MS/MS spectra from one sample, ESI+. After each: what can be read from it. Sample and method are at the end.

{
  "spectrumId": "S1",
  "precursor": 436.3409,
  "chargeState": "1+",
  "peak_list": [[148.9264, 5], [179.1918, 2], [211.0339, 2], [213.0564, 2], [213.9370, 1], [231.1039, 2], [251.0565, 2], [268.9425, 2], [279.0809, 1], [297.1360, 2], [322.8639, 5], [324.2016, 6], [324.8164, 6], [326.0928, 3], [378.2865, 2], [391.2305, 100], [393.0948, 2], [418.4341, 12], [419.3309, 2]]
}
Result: Best ion formula, uncertain: C26H46NO4+. A better scan would help confirm this. Some main peaks are unassigned, so the spectrum may be mixed. RT = 2776 s

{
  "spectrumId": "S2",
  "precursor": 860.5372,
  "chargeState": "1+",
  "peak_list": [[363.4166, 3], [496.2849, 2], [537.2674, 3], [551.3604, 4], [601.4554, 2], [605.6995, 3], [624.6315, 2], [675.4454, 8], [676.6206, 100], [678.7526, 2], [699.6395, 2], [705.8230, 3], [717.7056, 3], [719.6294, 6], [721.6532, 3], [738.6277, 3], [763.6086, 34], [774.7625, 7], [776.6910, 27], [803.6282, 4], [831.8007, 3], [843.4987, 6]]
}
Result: Best ion formula, uncertain: C48H79NO10P+. A better scan would help confirm this. Some main peaks are unassigned, so the spectrum may be mixed. RT = 2789 s

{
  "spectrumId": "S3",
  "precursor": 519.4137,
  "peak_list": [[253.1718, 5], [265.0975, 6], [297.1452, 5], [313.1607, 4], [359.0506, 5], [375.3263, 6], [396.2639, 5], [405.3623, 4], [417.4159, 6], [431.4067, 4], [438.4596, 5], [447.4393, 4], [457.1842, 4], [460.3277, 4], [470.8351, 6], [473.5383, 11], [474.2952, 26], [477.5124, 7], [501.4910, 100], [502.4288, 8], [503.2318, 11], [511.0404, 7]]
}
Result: Best ion formula, uncertain: C31H55N2O4+. A better scan would help confirm this. Some main peaks are unassigned, so the spectrum may be mixed. RT = 2786 s

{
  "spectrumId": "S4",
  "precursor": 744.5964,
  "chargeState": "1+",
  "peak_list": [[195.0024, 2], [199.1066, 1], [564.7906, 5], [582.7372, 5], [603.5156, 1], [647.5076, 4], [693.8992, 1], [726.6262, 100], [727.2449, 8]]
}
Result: Best ion formula, uncertain: C42H82NO9+. A better scan would help confirm this. Some main peaks are unassigned, so the spectrum may be mixed. RT = 2796 s

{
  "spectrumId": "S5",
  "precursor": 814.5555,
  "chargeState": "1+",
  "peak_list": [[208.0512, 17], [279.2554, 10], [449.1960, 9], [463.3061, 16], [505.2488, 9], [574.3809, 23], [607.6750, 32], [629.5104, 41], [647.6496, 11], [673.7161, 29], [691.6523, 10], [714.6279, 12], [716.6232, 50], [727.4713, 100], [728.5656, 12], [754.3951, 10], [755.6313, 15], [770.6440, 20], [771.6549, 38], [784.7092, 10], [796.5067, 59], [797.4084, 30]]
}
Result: Best ion formula, uncertain: C44H81NO10P+. Some main peaks are unassigned, so the spectrum may be mixed. RT = 2785 s

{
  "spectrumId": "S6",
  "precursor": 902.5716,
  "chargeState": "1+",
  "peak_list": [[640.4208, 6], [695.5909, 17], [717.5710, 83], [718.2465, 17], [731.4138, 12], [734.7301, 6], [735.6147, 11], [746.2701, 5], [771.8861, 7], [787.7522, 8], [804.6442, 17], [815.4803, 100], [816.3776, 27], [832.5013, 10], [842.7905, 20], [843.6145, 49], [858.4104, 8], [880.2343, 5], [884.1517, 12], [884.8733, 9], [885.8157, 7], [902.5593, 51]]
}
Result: Best ion formula, uncertain: C47H85NO13P+. This ion alone may not settle the call. RT = 2797 s

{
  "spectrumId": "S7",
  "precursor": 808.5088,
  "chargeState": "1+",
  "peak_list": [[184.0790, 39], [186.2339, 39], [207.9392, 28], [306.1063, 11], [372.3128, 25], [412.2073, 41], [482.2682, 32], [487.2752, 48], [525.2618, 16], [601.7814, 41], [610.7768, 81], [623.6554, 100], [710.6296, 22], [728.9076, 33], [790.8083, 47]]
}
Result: Composition C44H75NO10P+; not identified further. A better scan would help confirm this. RT = 2825 s

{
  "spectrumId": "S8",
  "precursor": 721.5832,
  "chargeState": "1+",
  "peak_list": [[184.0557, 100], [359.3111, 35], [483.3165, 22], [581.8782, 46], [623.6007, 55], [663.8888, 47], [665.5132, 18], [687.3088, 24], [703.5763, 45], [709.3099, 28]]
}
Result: Best ion formula, uncertain: C39H82N2O7P+. A better scan would help confirm this. RT = 2820 s

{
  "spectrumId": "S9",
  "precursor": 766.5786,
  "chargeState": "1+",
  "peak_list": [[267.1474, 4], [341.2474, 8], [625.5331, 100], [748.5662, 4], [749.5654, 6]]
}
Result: Best ion formula, uncertain: C42H81NNaO9+. This ion alone may not settle the call. RT = 2814 s

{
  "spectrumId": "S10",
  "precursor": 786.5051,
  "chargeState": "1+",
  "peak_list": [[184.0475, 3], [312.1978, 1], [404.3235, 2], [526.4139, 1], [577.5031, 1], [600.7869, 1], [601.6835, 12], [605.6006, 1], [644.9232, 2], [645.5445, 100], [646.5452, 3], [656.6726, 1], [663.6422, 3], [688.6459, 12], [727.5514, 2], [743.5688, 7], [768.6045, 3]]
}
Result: Composition C45H73NO8P+; not identified further. A better scan would help confirm this. RT = 2788 s

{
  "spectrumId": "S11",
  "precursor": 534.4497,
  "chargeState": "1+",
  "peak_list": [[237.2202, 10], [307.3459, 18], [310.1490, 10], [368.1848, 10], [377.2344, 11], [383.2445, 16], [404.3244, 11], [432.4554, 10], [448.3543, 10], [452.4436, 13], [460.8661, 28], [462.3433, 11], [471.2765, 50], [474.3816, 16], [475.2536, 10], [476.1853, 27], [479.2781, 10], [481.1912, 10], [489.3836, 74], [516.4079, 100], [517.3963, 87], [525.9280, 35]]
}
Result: Best ion formula, uncertain: C33H60NO4+. Some main peaks are unassigned, so the spectrum may be mixed. RT = 2780 s

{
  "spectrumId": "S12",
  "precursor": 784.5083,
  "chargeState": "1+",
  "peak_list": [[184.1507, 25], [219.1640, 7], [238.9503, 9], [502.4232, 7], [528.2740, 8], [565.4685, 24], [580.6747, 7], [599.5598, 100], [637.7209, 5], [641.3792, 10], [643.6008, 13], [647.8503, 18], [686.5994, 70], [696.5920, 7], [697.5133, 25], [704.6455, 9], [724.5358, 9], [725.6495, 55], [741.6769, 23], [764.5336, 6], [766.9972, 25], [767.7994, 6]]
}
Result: Best ion formula, uncertain: C42H75NO10P+. RT = 2770 s

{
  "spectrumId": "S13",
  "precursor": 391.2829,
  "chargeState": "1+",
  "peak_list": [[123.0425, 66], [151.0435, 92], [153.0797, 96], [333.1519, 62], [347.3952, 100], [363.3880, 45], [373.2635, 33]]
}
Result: Best ion formula, uncertain: C24H39O4+. A better scan would help confirm this. RT = 2800 s

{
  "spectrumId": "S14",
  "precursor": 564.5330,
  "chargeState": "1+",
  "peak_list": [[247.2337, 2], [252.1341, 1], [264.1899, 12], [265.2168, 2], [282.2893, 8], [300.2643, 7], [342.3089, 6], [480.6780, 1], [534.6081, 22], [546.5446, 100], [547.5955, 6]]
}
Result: Best ion formula, uncertain: C36H70NO3+. A better scan would help confirm this. Some main peaks are unassigned, so the spectrum may be mixed. RT = 2811 s

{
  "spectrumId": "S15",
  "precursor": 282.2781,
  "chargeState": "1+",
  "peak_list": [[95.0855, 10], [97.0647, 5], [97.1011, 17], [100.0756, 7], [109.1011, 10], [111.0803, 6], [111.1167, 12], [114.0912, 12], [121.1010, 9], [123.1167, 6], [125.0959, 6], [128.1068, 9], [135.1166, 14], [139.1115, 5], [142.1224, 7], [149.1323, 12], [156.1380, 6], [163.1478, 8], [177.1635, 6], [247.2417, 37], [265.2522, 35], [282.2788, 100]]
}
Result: A weak lead: FA 18:1 amide, C18H35NO, [M+H]+. RT = 2804 s.
Peaks:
- m/z 95.0855 C7H11+
- m/z 97.0647 C6H9O+
- m/z 97.1011 C7H13+
- m/z 100.0756 C5H10NO+
- m/z 109.1011 C8H13+
- m/z 111.0803 C7H11O+
- m/z 111.1167 C8H15+
- m/z 114.0912 C6H12NO+
- m/z 121.1010 C9H13+
- m/z 123.1167 C9H15+
- m/z 125.0959 C8H13O+
- m/z 128.1068 C7H14NO+
- m/z 135.1166 C10H15+
- m/z 139.1115 C9H15O+
- m/z 142.1224 C8H16NO+
- m/z 149.1323 C11H17+
- m/z 156.1380 C9H18NO+
- m/z 247.2417 C18H31+
- m/z 265.2522 C18H33O+
- m/z 282.2788 C18H36NO+ (precursor)

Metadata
Organism or sample type: Mus musculus
Acquired on: LTQ Orbitrap Velos
Preparation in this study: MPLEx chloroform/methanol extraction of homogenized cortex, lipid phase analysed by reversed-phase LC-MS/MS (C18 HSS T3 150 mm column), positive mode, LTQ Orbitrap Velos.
Material: brain cortex
Strain: C57BL/6J
Time: 2 days
Method: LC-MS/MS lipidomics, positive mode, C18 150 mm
Extract: MPLEx chloroform/methanol, lipid phase
Treatment: wild-type West Nile virus
Title: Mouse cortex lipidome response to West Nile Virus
